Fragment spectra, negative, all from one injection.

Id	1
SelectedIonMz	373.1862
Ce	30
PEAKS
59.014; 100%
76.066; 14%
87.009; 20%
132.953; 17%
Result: Ion formula probably C18H29O8-. Eluted at 3.3 min.
Peaks: 59.014 C2H3O2- | 87.009 C3H3O3-

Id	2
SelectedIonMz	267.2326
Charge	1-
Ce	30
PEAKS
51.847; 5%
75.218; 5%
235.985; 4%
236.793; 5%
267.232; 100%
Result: Ion formula probably C17H31O2-. Another ion of the same compound would help confirm this. Eluted at 3.3 min.

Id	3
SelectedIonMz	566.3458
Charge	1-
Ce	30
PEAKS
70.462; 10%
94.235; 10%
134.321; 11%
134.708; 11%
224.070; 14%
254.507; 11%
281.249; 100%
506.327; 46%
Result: C27H53NO9P-; most likely C26H52NO7P as [M+HCOO]-. No structure assigned. Eluted at 3.3 min.
Peaks: 224.070 C7H15NO5P- | 281.249 C18H33O2-

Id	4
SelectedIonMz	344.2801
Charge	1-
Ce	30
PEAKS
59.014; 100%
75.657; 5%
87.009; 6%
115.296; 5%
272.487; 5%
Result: Composition C19H38NO4-; not identified further. Eluted at 3.3 min.
Peaks: 59.014 C2H3O2- | 87.009 C3H3O3-

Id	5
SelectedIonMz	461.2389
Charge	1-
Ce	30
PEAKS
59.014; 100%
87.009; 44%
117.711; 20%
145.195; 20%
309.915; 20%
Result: Composition C22H37O10-; not identified further. This scan alone may not settle the call. Eluted at 3.3 min.
Peaks: 59.014 C2H3O2- | 87.009 C3H3O3-

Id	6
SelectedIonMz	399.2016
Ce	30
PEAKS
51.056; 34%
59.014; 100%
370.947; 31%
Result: Ion formula probably C20H31O8-. The spectrum may be mixed. Eluted at 3.3 min.
Peaks: 59.014 C2H3O2-

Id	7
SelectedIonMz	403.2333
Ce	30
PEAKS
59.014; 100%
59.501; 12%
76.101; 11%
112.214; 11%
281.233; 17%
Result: Composition C20H35O8-; not identified further. The spectrum may be mixed. Eluted at 3.3 min.
Peaks: 59.014 C2H3O2-

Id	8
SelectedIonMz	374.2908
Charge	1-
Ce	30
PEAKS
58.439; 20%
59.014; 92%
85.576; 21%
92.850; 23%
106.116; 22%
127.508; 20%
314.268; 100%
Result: Composition C20H40NO5-; not identified further. This scan alone may not settle the call. Eluted at 3.3 min.

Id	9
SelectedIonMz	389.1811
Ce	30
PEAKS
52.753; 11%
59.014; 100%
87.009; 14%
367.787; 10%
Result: Ion formula probably C18H29O9-. The spectrum may be mixed. Eluted at 3.3 min.
Peaks: 59.014 C2H3O2- | 87.009 C3H3O3-

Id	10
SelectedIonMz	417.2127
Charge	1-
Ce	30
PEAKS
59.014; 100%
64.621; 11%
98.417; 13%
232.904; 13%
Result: Composition C20H33O9-; not identified further. This scan alone may not settle the call. Eluted at 3.3 min.
Peaks: 59.014 C2H3O2-

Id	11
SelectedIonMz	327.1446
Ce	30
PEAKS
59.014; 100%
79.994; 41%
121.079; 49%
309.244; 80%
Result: Ion formula probably C16H23O7-. The spectrum may be mixed. Eluted at 3.3 min.

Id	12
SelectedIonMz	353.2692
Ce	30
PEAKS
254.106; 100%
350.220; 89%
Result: Composition C21H37O4-; not identified further. This scan alone may not settle the call. The spectrum may be mixed. Eluted at 3.3 min.

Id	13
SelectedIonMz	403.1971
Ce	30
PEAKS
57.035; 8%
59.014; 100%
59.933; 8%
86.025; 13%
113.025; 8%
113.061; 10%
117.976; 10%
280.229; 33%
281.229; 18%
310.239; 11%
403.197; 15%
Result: Ion formula probably C19H31O9-. This scan alone may not settle the call. The spectrum may be mixed. Eluted at 3.3 min.
Peaks: 57.035 C3H5O- | 59.014 C2H3O2- | 113.025 C5H5O3- | 113.061 C6H9O2- | 403.197 precursor

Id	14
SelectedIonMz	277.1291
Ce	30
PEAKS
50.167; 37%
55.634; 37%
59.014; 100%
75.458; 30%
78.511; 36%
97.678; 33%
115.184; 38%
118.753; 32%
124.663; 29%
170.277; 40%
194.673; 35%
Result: Composition C12H21O7-; not identified further. This scan alone may not settle the call. Some main peaks are unassigned, so the spectrum may be mixed. The spectrum may be mixed. Eluted at 3.3 min.

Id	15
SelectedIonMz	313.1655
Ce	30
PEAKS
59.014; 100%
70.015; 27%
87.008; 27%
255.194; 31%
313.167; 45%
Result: Ion formula probably C16H25O6-. The spectrum may be mixed. Eluted at 3.3 min.
Peaks: 59.014 C2H3O2- | 87.008 C3H3O3- | 313.167 precursor

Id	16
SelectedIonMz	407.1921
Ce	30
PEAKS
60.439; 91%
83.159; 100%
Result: Composition C18H31O10-; not identified further. This scan alone may not settle the call. Some main peaks are unassigned, so the spectrum may be mixed. Eluted at 3.3 min.

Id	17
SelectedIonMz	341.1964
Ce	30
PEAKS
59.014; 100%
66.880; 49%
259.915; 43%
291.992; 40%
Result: Ion formula probably C18H29O6-. The spectrum may be mixed. Eluted at 3.3 min.

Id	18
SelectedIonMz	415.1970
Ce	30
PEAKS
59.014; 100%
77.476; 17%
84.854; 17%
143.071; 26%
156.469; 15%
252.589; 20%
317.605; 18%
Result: Ion formula probably C20H31O9-. The spectrum may be mixed. Eluted at 3.3 min.
Peaks: 59.014 C2H3O2- | 143.071 C7H11O3-

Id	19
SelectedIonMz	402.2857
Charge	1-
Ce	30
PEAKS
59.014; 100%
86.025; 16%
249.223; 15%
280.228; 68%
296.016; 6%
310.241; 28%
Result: Composition C21H40NO6-; not identified further. This scan alone may not settle the call. Eluted at 3.4 min.
Peaks: 59.014 C2H3O2- | 86.025 C3H4NO2- | 249.223 C17H29O- | 280.228 C17H30NO2-

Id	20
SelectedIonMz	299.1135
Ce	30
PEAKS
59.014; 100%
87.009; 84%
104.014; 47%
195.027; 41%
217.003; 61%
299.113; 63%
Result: Ion formula probably C14H19O7-. The spectrum may be mixed. Eluted at 3.4 min.
Peaks: 59.014 C2H3O2- | 87.009 C3H3O3- | 299.113 precursor

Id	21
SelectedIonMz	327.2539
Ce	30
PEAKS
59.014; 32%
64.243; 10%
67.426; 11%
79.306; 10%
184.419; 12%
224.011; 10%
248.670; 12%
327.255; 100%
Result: Composition C19H35O4-; not identified further. This scan alone may not settle the call. The spectrum may be mixed. Eluted at 3.4 min.

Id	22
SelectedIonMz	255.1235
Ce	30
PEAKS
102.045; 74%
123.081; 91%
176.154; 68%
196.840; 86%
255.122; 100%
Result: Ion formula probably C13H19O5-. This scan alone may not settle the call. The spectrum may be mixed. Eluted at 3.4 min.

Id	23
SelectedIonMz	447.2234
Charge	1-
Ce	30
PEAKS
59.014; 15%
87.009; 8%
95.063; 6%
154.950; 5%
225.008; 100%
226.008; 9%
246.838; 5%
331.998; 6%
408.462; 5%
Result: Ion formula probably C21H35O10-. This scan alone may not settle the call. Some main peaks are unassigned, so the spectrum may be mixed. The spectrum may be mixed. Eluted at 3.4 min.

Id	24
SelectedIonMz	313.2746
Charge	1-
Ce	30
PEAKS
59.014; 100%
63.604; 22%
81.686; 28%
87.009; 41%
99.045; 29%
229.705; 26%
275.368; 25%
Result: Ion formula probably C19H37O3-. This scan alone may not settle the call. Eluted at 3.4 min.
Peaks: 59.014 C2H3O2- | 87.009 C3H3O3- | 99.045 C5H7O2-

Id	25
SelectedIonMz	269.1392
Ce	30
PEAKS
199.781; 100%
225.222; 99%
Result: Ion formula probably C14H21O5-. This scan alone may not settle the call. The spectrum may be mixed. Eluted at 3.4 min.

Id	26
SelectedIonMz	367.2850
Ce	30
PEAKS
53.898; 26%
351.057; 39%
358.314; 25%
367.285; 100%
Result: Ion formula probably C22H39O4-. This scan alone may not settle the call. The spectrum may be mixed. Eluted at 3.4 min.

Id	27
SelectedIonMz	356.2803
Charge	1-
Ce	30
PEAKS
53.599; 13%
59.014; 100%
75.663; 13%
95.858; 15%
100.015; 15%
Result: Composition C20H38NO4-; not identified further. Eluted at 3.4 min.
Peaks: 59.014 C2H3O2-

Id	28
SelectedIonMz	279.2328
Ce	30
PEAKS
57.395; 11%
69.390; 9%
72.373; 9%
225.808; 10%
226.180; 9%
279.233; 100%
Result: Composition C18H31O2-; not identified further. This scan alone may not settle the call. Eluted at 3.4 min.

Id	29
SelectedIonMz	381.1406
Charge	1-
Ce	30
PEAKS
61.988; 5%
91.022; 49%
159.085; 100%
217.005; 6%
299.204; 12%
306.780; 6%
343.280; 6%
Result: Formula candidates: C19H26ClN2O2S- (score 0.11, explains 56%). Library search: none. The spectrum may be mixed. Eluted at 3.4 min.

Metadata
Source: Caenorhabditis elegans
Mass spectrometer: Thermo Orbitrap ID-X Tribrid
Sample: genotype: wild type; time: day 1 adult; method: negative mode lipidomics, C18; medium: NGM plates with OP50, 51 mM NaCl; material: whole worms (day 1 adults); sample source: C.Elegans tissue
Title: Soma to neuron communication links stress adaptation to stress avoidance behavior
